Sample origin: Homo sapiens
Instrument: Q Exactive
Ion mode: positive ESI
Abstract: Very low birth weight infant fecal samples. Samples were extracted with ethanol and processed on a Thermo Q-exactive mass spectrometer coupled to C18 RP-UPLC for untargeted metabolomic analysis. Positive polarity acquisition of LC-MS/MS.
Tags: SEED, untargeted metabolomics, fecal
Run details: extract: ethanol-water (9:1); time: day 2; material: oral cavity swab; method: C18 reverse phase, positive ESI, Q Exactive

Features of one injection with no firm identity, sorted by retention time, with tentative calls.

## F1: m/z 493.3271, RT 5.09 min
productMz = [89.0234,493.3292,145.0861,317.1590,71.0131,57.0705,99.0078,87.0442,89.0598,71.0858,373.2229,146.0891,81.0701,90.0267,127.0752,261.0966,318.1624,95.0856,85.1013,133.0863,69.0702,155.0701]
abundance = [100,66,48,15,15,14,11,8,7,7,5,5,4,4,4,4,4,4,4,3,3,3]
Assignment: Tentative composition C30H46NaO4+. This scan alone may not settle the call.
Assigned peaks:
- 57.0705 = C4H9+
- 71.0131 = C3H3O2+
- 71.0858 = C5H11+
- 81.0701 = C6H9+
- 87.0442 = C4H7O2+
- 89.0234 = C3H5O3+
- 99.0078 = C4H3O3+
- 145.0861 = C7H13O3+
- 493.3292 = C30H46NaO4+ precursor
Possible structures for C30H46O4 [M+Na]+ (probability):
- 13% enoxolone, CC1(C(=O)O)CCC2(C)CCC3(C)C(=CC(=O)C4C5(C)CCC(O)C(C)(C)C5CCC43C)C2C1
- 87% something else

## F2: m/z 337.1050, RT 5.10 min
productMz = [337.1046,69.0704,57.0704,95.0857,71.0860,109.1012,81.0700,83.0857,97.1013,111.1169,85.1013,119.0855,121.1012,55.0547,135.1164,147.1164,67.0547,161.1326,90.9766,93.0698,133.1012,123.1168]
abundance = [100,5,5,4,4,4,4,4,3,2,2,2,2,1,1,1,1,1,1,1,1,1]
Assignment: Likely formula C18H18O5 ([M+Na]+, ion C18H18NaO5+).
Assigned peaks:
- 55.0547 = C4H7+
- 57.0704 = C4H9+
- 67.0547 = C5H7+
- 69.0704 = C5H9+
- 71.0860 = C5H11+
- 81.0700 = C6H9+
- 83.0857 = C6H11+
- 85.1013 = C6H13+
- 93.0698 = C7H9+
- 95.0857 = C7H11+
- 97.1013 = C7H13+
- 109.1012 = C8H13+
- 119.0855 = C9H11+
- 121.1012 = C9H13+
- 133.1012 = C10H13+
- 135.1164 = C10H15+
- 147.1164 = C11H15+
- 337.1046 = C18H18NaO5+ precursor

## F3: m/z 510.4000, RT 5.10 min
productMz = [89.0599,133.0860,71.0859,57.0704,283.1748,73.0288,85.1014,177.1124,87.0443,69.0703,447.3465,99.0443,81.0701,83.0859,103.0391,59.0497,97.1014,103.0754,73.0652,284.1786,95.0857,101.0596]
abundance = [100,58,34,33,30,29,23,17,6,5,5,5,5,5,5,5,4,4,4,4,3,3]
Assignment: Likely formula C26H52O8 ([M+NH4]+, ion C26H56NO8+).
Assigned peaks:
- 57.0704 = C4H9+
- 59.0497 = C3H7O+
- 69.0703 = C5H9+
- 71.0859 = C5H11+
- 73.0288 = C3H5O2+
- 81.0701 = C6H9+
- 83.0859 = C6H11+
- 85.1014 = C6H13+
- 87.0443 = C4H7O2+
- 89.0599 = C4H9O2+
- 97.1014 = C7H13+
- 99.0443 = C5H7O2+
- 103.0391 = C4H7O3+
- 103.0754 = C5H11O2+
- 133.0860 = C6H13O3+
- 177.1124 = C8H17O4+
- 283.1748 = C12H27O7+
Possible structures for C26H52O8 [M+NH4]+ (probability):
- 35% CCCCCCCCCCCCCC(=O)OCCOCCOCCOCCOCCOCCO
- 6% CCCCCCCCCCCCCOCCOCCOCCOCCOCCOCCC(=O)O
- 59% something else

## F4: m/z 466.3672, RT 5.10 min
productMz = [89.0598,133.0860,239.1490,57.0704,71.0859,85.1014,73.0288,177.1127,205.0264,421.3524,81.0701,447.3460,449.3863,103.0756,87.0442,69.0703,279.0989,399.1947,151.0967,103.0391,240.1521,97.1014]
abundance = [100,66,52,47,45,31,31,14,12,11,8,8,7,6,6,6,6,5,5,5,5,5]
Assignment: By mass alone: 103.0756 C5H11O2+, 103.0391 C4H7O3+, 97.1014 C7H13+, 89.0598 C4H9O2+, 87.0442 C4H7O2+, 85.1014 C6H13+, 81.0701 C6H9+, 73.0288 C3H5O2+, 71.0859 C5H11+, 69.0703 C5H9+, 57.0704 C4H9+. Possible markers: 89.0598 (polyethylene glycol unit).

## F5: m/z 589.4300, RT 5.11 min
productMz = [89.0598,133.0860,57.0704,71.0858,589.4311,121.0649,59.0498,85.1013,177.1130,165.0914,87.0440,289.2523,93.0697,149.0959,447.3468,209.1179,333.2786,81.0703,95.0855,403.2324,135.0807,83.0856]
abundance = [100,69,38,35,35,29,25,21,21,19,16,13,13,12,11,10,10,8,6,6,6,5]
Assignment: Tentative composition C30H62NaO9+. Another ion of the same compound would help confirm this.
Assigned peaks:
- 57.0704 = C4H9+
- 59.0498 = C3H7O+
- 71.0858 = C5H11+
- 81.0703 = C6H9+
- 83.0856 = C6H11+
- 85.1013 = C6H13+
- 87.0440 = C4H7O2+
- 89.0598 = C4H9O2+
- 93.0697 = C7H9+
- 95.0855 = C7H11+
- 121.0649 = C8H9O+
- 133.0860 = C6H13O3+
- 135.0807 = C9H11O+
- 149.0959 = C10H13O+
- 165.0914 = C10H13O2+
- 177.1130 = C8H17O4+
- 209.1179 = C12H17O3+
- 289.2523 = C20H33O+
- 403.2324 = C18H36NaO8+
- 447.3468 = C28H47O4+
- 589.4311 = C30H62NaO9+ precursor

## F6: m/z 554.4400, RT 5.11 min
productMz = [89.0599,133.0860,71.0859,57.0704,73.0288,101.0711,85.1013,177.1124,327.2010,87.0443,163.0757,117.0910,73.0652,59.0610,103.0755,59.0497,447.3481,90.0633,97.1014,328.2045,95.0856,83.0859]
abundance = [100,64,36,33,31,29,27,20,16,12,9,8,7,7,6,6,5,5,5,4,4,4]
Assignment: By mass alone: 101.0711 C4H9N2O+, 89.0599 C4H9O2+, 87.0443 C4H7O2+, 85.1013 C6H13+, 73.0652 C4H9O+, 73.0288 C3H5O2+, 71.0859 C5H11+, 59.0610 C2H7N2+, 59.0497 C3H7O+, 57.0704 C4H9+. Possible markers: 89.0599 (polyethylene glycol unit).

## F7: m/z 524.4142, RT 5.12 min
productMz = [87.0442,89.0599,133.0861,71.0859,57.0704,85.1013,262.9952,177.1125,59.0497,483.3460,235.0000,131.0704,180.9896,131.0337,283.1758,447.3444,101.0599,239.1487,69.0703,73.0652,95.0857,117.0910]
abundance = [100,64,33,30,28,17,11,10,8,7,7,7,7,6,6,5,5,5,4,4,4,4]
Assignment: Tentative composition C27H58NO8+. This scan alone may not settle the call.
Assigned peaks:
- 57.0704 = C4H9+
- 59.0497 = C3H7O+
- 69.0703 = C5H9+
- 71.0859 = C5H11+
- 73.0652 = C4H9O+
- 85.1013 = C6H13+
- 87.0442 = C4H7O2+
- 95.0857 = C7H11+
- 101.0599 = C5H9O2+
- 131.0337 = C5H7O4+
- 131.0704 = C6H11O3+
- 239.1487 = C10H23O6+
- 283.1758 = C12H27O7+
Possible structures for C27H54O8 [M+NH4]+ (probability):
- 27% CCCCCCCCCCCCCCCCCC(=O)OCC(O)COCC(O)COCC(O)CO
- 73% something else

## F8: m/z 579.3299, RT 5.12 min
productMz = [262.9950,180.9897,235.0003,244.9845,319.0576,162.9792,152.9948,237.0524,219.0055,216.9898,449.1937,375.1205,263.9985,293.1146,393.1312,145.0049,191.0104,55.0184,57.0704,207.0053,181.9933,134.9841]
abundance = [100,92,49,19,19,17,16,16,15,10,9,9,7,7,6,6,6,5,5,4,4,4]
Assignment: Tentative composition C28H52O10P+.
Assigned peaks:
- 55.0184 = C3H3O+
- 57.0704 = C4H9+
- 145.0049 = C5H6O3P+
- 152.9948 = C3H6O5P+
- 162.9792 = C4H4O5P+
- 180.9897 = C4H6O6P+
- 191.0104 = C6H8O5P+
- 207.0053 = C6H8O6P+
- 216.9898 = C7H6O6P+
- 219.0055 = C7H8O6P+
- 235.0003 = C7H8O7P+
- 237.0524 = C8H14O6P+
- 244.9845 = C8H6O7P+
- 262.9950 = C8H8O8P+
- 293.1146 = C12H22O6P+
- 393.1312 = C16H26O9P+
- 449.1937 = C20H34O9P+

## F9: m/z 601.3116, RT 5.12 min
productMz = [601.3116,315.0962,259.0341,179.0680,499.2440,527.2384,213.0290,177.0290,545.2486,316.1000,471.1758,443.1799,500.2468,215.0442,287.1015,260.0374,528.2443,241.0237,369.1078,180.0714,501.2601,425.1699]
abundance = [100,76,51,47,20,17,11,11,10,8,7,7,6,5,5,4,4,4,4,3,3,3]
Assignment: Likely formula C28H51O10P ([M+Na]+, ion C28H51NaO10P+).
Assigned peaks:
- 177.0290 = C4H11NaO4P+
- 179.0680 = C8H12NaO3+
- 213.0290 = C7H11NaO4P+
- 215.0442 = C7H13NaO4P+
- 241.0237 = C8H11NaO5P+
- 259.0341 = C8H13NaO6P+
- 287.1015 = C11H21NaO5P+
- 315.0962 = C12H21NaO6P+
- 369.1078 = C15H23NaO7P+
- 443.1799 = C19H33NaO8P+
- 471.1758 = C20H33NaO9P+
- 527.2384 = C24H41NaO9P+ loss of C4H10O
- 545.2486 = C24H43NaO10P+ loss of C4H8
- 601.3116 = C28H51NaO10P+ precursor

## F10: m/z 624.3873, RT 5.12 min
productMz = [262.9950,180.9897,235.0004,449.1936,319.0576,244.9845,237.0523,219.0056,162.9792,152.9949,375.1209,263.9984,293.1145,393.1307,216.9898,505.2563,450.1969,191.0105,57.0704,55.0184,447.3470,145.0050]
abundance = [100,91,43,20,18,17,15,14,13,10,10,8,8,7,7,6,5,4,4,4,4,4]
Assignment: Tentative composition C30H59NO10P+.
Assigned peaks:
- 57.0704 = C4H9+
- 152.9949 = C3H6O5P+
- 162.9792 = C4H4O5P+
- 180.9897 = C4H6O6P+
- 191.0105 = C6H8O5P+
- 216.9898 = C7H6O6P+
- 219.0056 = C7H8O6P+
- 235.0004 = C7H8O7P+
- 237.0523 = C8H14O6P+
- 244.9845 = C8H6O7P+
- 262.9950 = C8H8O8P+
- 293.1145 = C12H22O6P+
- 319.0576 = C12H16O8P+

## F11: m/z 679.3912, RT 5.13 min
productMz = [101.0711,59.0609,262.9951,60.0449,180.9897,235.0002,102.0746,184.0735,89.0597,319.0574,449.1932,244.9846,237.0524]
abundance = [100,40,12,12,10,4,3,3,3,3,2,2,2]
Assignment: By mass alone: 101.0711 C4H9N2O+, 60.0449 C2H6NO+, 59.0609 C2H7N2+.

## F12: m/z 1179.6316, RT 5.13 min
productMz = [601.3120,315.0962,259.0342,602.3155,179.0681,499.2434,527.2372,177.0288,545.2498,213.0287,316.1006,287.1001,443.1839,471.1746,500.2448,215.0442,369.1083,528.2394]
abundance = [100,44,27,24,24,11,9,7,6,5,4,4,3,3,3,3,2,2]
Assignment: Composition C56H102NaO20P2+; not identified further. Another ion of the same compound would help confirm this. Some main peaks are unassigned, so the spectrum may be mixed.

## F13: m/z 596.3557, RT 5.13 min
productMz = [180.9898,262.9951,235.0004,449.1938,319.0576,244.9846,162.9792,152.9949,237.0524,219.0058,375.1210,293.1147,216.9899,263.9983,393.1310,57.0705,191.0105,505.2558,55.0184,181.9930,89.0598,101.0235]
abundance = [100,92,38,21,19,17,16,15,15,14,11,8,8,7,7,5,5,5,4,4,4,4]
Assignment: Tentative composition C28H55NO10P+.
Assigned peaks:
- 55.0184 = C3H3O+
- 57.0705 = C4H9+
- 152.9949 = C3H6O5P+
- 162.9792 = C4H4O5P+
- 180.9898 = C4H6O6P+
- 191.0105 = C6H8O5P+
- 216.9899 = C7H6O6P+
- 219.0058 = C7H8O6P+
- 235.0004 = C7H8O7P+
- 237.0524 = C8H14O6P+
- 244.9846 = C8H6O7P+
- 262.9951 = C8H8O8P+
- 293.1147 = C12H22O6P+
- 319.0576 = C12H16O8P+

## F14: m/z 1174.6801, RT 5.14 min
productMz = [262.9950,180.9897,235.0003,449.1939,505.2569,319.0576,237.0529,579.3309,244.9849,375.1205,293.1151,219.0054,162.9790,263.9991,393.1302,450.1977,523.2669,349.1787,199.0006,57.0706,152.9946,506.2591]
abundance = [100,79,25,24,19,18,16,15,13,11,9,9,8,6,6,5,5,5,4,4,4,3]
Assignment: Likely formula C28H51O10P ([2M+NH4]+, ion C56H106NO20P2+). Another ion of the same compound would help confirm this.
Assigned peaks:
- 162.9790 = C4H4O5P+
- 180.9897 = C4H6O6P+
- 219.0054 = C7H8O6P+
- 235.0003 = C7H8O7P+
- 237.0529 = C8H14O6P+
- 244.9849 = C8H6O7P+
- 262.9950 = C8H8O8P+
- 293.1151 = C12H22O6P+
- 319.0576 = C12H16O8P+
- 393.1302 = C16H26O9P+

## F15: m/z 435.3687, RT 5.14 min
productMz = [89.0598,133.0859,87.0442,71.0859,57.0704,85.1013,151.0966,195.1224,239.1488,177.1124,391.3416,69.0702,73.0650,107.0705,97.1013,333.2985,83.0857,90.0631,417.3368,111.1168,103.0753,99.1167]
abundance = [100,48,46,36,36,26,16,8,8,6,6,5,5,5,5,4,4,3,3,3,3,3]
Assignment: [M+H]+ of C24H50O6; a weak lead is CCCCCCCCCCCCCCOCCOCCOCCOCCOCCO or something close to it.
Assigned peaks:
- 57.0704 = C4H9+
- 69.0702 = C5H9+
- 71.0859 = C5H11+
- 73.0650 = C4H9O+
- 83.0857 = C6H11+
- 85.1013 = C6H13+
- 87.0442 = C4H7O2+
- 97.1013 = C7H13+
- 107.0705 = C4H11O3+
- 151.0966 = C6H15O4+
- 195.1224 = C8H19O5+
- 239.1488 = C10H23O6+
- 333.2985 = C19H41O4+
- 391.3416 = C22H47O5+ loss of C2H4O
Possible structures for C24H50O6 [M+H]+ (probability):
- 53% CCCCCCCCCCCCCCOCCOCCOCCOCCOCCO
- 47% something else

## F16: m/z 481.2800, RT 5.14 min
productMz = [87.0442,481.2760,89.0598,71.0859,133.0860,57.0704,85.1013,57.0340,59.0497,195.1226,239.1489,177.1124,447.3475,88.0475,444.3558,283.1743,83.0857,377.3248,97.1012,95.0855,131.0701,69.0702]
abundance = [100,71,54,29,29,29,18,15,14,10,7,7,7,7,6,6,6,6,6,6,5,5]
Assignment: Tentative composition C24H42NaO8+. Another ion of the same compound would help confirm this.
Assigned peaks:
- 57.0340 = C3H5O+
- 57.0704 = C4H9+
- 59.0497 = C3H7O+
- 69.0702 = C5H9+
- 71.0859 = C5H11+
- 83.0857 = C6H11+
- 85.1013 = C6H13+
- 87.0442 = C4H7O2+
- 89.0598 = C4H9O2+
- 95.0855 = C7H11+
- 97.1012 = C7H13+
- 131.0701 = C6H11O3+
- 133.0860 = C6H13O3+
- 177.1124 = C8H17O4+
- 195.1226 = C8H19O5+
- 239.1489 = C10H23O6+
- 283.1743 = C12H27O7+
- 481.2760 = C24H42NaO8+ precursor

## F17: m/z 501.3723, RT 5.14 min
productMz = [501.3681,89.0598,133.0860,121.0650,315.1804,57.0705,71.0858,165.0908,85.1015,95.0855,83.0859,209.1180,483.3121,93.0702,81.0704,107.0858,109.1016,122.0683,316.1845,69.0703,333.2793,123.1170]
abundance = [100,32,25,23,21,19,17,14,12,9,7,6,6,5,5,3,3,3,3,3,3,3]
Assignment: By mass alone: 123.1170 C9H15+, 109.1016 C8H13+, 107.0858 C8H11+, 95.0855 C7H11+, 93.0702 C7H9+, 89.0598 C4H9O2+, 85.1015 C6H13+, 83.0859 C6H11+, 81.0704 C6H9+, 71.0858 C5H11+, 69.0703 C5H9+, 57.0705 C4H9+. Possible markers: 89.0598 (polyethylene glycol unit).

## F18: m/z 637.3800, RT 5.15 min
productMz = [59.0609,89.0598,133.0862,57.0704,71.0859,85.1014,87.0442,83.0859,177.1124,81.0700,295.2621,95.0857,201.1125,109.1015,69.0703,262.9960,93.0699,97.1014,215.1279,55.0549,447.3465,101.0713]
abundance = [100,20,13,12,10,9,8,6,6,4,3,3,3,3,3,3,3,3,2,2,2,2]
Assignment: By mass alone: 133.0862 C6H13O3+, 89.0598 C4H9O2+, 87.0442 C4H7O2+, 85.1014 C6H13+, 83.0859 C6H11+, 71.0859 C5H11+, 59.0609 C2H7N2+, 57.0704 C4H9+. Possible markers: 89.0598 (polyethylene glycol unit).

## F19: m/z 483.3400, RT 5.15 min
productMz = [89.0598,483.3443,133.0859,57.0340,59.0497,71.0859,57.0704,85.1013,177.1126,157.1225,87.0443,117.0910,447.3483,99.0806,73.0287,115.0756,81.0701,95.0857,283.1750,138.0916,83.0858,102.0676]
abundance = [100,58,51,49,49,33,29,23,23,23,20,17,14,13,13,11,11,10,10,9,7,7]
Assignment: Candidate ion formulas, none certain: C26H47N2O6+, score 0.08. By mass alone: 138.0916 C8H12NO+, 115.0756 C6H11O2+, 95.0857 C7H11+, 89.0598 C4H9O2+, 87.0443 C4H7O2+, 85.1013 C6H13+, 83.0858 C6H11+, 81.0701 C6H9+, 73.0287 C3H5O2+, 71.0859 C5H11+, 59.0497 C3H7O+, 57.0704 C4H9+, 57.0340 C3H5O+. Possible markers: 89.0598 (polyethylene glycol unit).

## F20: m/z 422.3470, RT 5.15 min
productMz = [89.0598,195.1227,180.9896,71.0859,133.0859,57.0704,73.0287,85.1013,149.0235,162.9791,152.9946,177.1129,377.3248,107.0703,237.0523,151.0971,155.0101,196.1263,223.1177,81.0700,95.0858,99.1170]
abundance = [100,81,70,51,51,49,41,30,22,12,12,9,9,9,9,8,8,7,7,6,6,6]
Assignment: Likely formula C22H44O6 ([M+NH4]+, ion C22H48NO6+). This scan alone may not settle the call.
Assigned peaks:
- 57.0704 = C4H9+
- 71.0859 = C5H11+
- 73.0287 = C3H5O2+
- 81.0700 = C6H9+
- 85.1013 = C6H13+
- 95.0858 = C7H11+
- 99.1170 = C7H15+
- 107.0703 = C4H11O3+
- 151.0971 = C6H15O4+
- 195.1227 = C8H19O5+
- 223.1177 = C9H19O6+
- 377.3248 = C21H45O5+ loss of CH3NO

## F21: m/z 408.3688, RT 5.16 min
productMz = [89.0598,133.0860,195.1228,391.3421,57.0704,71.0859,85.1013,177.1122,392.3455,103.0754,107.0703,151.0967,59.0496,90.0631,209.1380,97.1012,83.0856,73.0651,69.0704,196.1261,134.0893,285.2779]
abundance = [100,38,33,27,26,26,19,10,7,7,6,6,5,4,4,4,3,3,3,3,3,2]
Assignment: [M+NH4]+ of C22H46O5; a weak lead is 2-[2-[2-(2-tetradecoxyethoxy)ethoxy]ethoxy]ethanol, CCCCCCCCCCCCCCOCCOCCOCCOCCO or something close to it.
Assigned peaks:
- 57.0704 = C4H9+
- 59.0496 = C3H7O+
- 71.0859 = C5H11+
- 85.1013 = C6H13+
- 103.0754 = C5H11O2+
- 107.0703 = C4H11O3+
- 151.0967 = C6H15O4+
- 195.1228 = C8H19O5+
- 391.3421 = C22H47O5+ loss of NH3
Possible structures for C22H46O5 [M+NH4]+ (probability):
- 69% 2-[2-[2-(2-tetradecoxyethoxy)ethoxy]ethoxy]ethanol, CCCCCCCCCCCCCCOCCOCCOCCOCCO
- 31% something else

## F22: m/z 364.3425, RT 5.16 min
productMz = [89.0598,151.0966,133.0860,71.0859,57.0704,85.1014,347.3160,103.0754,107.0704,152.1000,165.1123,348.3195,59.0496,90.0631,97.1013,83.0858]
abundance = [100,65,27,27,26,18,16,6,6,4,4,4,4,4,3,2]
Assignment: [M+NH4]+ of C20H42O4; a weak lead is 2-[2-(2-tetradecoxyethoxy)ethoxy]ethanol, CCCCCCCCCCCCCCOCCOCCOCCO or something close to it. Class: Organooxygen compounds.
Assigned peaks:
- 57.0704 = C4H9+
- 71.0859 = C5H11+
- 85.1014 = C6H13+
- 103.0754 = C5H11O2+
- 107.0704 = C4H11O3+
- 151.0966 = C6H15O4+
- 347.3160 = C20H43O4+ loss of NH3
Possible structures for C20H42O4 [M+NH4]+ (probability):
- 59% 2-[2-(2-tetradecoxyethoxy)ethoxy]ethanol, CCCCCCCCCCCCCCOCCOCCOCCO
- 41% something else
